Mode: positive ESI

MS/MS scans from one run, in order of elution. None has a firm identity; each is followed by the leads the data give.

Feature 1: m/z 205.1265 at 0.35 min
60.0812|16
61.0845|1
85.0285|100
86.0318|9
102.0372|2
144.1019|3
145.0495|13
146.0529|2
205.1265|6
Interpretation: Composition C9H18NO4+; not identified further. Likely class: Carboxylic acids and derivatives. The selected precursor is its M+1 isotope peak. Confidence 0.98.

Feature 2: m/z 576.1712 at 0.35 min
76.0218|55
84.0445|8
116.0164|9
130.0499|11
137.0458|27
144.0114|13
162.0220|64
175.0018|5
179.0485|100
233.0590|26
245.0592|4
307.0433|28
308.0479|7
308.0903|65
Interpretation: Small ions: 137.0458 C5H5N4O+, 130.0499 C5H8NO3+, 84.0445 C4H6NO+.

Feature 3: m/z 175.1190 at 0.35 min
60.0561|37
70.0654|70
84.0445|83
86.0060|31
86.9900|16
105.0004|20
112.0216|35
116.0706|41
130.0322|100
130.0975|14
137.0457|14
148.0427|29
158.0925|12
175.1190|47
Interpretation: Composition C6H15N4O2+; not identified further.

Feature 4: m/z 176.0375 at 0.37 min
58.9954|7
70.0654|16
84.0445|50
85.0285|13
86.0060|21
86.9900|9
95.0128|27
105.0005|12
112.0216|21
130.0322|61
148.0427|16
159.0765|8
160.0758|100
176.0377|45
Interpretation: Composition C6H10NO3S+; not identified further. Likely class: Carboxylic acids and derivatives. Confidence 0.93.
Peak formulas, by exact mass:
- 58.9954 C2H3S+ (C4H7NO3 lost)
- 70.0654 C4H8N+ (C2H2O3S lost)
- 84.0445 C4H6NO+ (C2H4O2S lost)
- 85.0285 C4H5O2+ (C2H5NOS lost)
- 86.0060 C3H4NS+ (C3H6O3 lost)
- 86.9900 C3H3OS+ (C3H7NO2 lost)
- 95.0128 C5H3O2+ (CH7NOS lost)
- 105.0005 C3H5O2S+ (C3H5NO lost)
- 112.0216 C5H6NS+ (CH2O2 + H2O lost)
- 130.0322 C5H8NOS+ (CH2O2 lost)
- 148.0427 C5H10NO2S+ (CO lost)
- 176.0377 C6H10NO3S+ precursor

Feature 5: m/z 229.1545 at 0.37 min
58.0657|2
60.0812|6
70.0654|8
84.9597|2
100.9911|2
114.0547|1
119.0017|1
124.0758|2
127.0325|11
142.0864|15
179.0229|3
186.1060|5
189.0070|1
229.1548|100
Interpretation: Composition C11H21N2O3+; not identified further. A better scan would help confirm this. Confidence 0.97.
Peak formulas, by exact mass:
- 58.0657 C3H8N+ (C8H13NO3 lost)
- 60.0812 C3H10N+ (C8H11NO3 lost)
- 70.0654 C4H8N+ (C7H13NO3 lost)
- 114.0547 C5H8NO2+ (C6H13NO lost)
- 124.0758 C7H10NO+ (C4H11NO2 lost)
- 142.0864 C7H12NO2+ (C4H9NO lost)
- 229.1548 C11H21N2O3+ precursor
Structure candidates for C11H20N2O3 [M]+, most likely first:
- Tmap, CC(C(=O)N1CCCC1C(=O)[O-])[N+](C)(C)C, p=0.30
- other, p=0.70

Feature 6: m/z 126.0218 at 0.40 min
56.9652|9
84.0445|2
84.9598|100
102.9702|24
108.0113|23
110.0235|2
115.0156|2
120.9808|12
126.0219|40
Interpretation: C2H7NO3S, seen as [M+H]+; assigned to Taurine, NCCS(=O)(=O)O. Much of the strong signal is not assigned to this ion.

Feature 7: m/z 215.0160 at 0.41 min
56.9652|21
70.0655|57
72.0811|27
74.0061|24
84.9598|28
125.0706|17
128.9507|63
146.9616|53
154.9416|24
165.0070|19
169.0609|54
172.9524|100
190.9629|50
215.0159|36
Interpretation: No annotation.

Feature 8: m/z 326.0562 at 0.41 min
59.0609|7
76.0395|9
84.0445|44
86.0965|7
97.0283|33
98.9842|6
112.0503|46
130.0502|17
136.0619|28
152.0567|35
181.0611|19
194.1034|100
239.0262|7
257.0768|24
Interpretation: Small ions: 136.0619 C5H6N5+, 130.0502 C5H8NO3+, 112.0503 C4H6N3O+, 97.0283 C5H5O2+, 86.0965 C5H12N+, 84.0445 C4H6NO+, 76.0395 C2H6NO2+, 59.0609 C2H7N2+. Possible markers: 136.0619 (protonated adenine), 84.0445 (glutamate or glutamine fragment).

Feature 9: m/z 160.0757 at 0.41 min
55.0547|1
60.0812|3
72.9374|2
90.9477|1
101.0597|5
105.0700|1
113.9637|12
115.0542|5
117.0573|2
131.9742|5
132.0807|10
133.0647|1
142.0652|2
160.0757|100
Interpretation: Composition C10H10NO+; not identified further.

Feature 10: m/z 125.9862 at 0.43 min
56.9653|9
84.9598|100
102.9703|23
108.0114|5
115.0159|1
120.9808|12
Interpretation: Probably not a sample metabolite as such: calcium adduct ion, CaC3H4NO2+. Confidence 0.65.

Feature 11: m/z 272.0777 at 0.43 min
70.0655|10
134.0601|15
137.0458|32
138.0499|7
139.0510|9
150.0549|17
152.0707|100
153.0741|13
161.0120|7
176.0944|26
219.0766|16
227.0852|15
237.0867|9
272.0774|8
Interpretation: Small ions: 152.0707 C8H10NO2+, 137.0458 C5H5N4O+, 70.0655 C4H8N+. Formula candidates: C12H10N5O3+ (score 0.19, explains 47%).

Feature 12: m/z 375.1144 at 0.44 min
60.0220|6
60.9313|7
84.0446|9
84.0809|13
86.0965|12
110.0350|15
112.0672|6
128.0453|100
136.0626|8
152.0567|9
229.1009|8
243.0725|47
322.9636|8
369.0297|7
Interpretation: Tentatively Nc1c(C(=O)NC(CC(=O)O)C(=O)O)ncn1C1OC(CO)C(O)C1O (C13H18N4O9, [M+H]+). Confidence 0.60.
Peak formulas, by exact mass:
- 84.0446 C4H6NO+
- 84.0809 C5H10N+
- 86.0965 C5H12N+
- 110.0350 C4H4N3O+
- 128.0453 C4H6N3O2+
- 243.0725 C8H11N4O5+ (C5H8O4 lost)
Structure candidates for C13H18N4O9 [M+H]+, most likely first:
- Nc1c(C(=O)NC(CC(=O)O)C(=O)O)ncn1C1OC(CO)C(O)C1O, p=0.60
- other, p=0.40

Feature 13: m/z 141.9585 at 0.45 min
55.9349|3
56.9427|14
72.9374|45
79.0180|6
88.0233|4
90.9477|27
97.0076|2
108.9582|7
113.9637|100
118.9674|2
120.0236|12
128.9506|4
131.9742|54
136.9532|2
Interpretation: Reads as inorganic or metal-containing ion. Confidence 0.80.

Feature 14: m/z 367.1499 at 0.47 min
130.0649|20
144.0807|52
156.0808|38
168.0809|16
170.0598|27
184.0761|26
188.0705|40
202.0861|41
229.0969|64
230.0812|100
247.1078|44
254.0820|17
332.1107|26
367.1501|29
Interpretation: [M+H]+ of C17H22N2O7; probably 1-beta-D-Glucopyranosyl-L-tryptophan, NC(Cc1cn(C2OC(CO)C(O)C(O)C2O)c2ccccc12)C(=O)O or a near isomer. Confidence 0.75.
Peak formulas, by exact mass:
- 130.0649 C9H8N+
- 144.0807 C10H10N+
- 156.0808 C11H10N+
- 168.0809 C12H10N+ (C5H13NO7 lost)
- 170.0598 C11H8NO+ (C6H15NO6 lost)
- 184.0761 C12H10NO+ (C5H13NO6 lost)
- 188.0705 C11H10NO2+ (C6H13NO5 lost)
- 202.0861 C12H12NO2+ (C5H11NO5 lost)
- 229.0969 C13H13N2O2+ (C4H10O5 lost)
- 230.0812 C13H12NO3+ (C4H11NO4 lost)
- 247.1078 C13H15N2O3+ (C4H8O4 lost)
- 254.0820 C15H12NO3+ (C2H11NO4 lost)
- 367.1501 C17H23N2O7+ precursor
Structure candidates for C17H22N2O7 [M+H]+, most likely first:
- Tryptophan 2-C-mannoside, NC(Cc1c(C2OC(CO)C(O)C(O)C2O)[nH]c2ccccc12)C(=O)O, p=0.30
- O=C(O)C1Cc2c([nH]c3ccccc23)C(C(O)C(O)C(O)C(O)CO)N1, p=0.12
- 1-beta-D-Glucopyranosyl-L-tryptophan, NC(Cc1cn(C2OC(CO)C(O)C(O)C2O)c2ccccc12)C(=O)O, p=0.10
- other, p=0.48

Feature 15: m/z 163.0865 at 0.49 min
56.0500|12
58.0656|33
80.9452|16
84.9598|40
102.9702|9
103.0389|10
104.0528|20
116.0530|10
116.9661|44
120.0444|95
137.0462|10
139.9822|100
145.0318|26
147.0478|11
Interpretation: Best ion formula, uncertain: C9H11N2O+. Much of the strong signal is not assigned to this ion.
